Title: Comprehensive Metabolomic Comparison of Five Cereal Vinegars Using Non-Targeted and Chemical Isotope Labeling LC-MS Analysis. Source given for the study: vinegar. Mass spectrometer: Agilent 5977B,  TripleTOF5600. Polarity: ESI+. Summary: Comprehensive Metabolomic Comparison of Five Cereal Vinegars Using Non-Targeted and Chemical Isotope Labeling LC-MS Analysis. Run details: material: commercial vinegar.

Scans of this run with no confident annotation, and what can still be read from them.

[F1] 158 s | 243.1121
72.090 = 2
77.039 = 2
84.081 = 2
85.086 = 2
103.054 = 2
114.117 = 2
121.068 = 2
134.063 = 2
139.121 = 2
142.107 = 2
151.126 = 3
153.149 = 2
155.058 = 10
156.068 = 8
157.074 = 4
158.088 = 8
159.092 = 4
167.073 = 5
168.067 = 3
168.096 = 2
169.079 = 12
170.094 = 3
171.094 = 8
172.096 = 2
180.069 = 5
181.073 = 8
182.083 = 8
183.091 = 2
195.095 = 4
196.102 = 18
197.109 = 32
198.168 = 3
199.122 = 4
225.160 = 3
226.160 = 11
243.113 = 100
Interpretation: C14H15N2O2+; most likely C14H14N2O2 as [M+H]+. No structure assigned.

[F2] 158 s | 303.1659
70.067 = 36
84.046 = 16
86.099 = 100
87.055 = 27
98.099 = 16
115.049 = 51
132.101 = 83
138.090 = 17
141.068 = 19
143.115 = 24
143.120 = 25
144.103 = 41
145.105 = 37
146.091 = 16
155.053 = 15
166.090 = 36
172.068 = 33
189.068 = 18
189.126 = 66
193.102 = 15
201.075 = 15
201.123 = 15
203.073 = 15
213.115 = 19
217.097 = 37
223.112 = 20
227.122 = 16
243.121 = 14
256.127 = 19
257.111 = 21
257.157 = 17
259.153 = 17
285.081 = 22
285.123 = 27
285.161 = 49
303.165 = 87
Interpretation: Ion formula probably C12H23N4O5+.

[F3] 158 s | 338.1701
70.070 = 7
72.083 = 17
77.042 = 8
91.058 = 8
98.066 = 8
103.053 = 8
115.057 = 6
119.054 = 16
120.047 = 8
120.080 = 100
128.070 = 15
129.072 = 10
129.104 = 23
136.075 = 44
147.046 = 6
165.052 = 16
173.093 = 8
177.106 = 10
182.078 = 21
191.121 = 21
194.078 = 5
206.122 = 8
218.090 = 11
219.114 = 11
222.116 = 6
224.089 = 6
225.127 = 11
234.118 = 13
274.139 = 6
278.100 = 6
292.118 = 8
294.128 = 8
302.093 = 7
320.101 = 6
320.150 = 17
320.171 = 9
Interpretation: [M+H]+ of C16H23N3O5; a weak lead is Val-Gly-Tyr, CC(C)C(N)C(=O)NCC(=O)NC(Cc1ccc(O)cc1)C(=O)O or something close to it. Likely class: Polypeptides. This scan alone may not settle the call.
Peak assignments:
- m/z 120.080 C8H10N+
- m/z 128.070 C6H10NO2+
- m/z 165.052 C4H9N2O5+
- m/z 173.093 C7H13N2O3+
- m/z 182.078 C4H12N3O5+
- m/z 194.078 C5H12N3O5+
- m/z 219.114 C12H15N2O2+
- m/z 225.127 C14H15N3+•
- m/z 274.139 C11H20N3O5+ (loss of C5H4)
- m/z 292.118 C15H18NO5+ (loss of CH6N2)
Possible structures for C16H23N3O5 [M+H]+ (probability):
- 55% Val-Gly-Tyr, CC(C)C(N)C(=O)NCC(=O)NC(Cc1ccc(O)cc1)C(=O)O
- 45% none of these
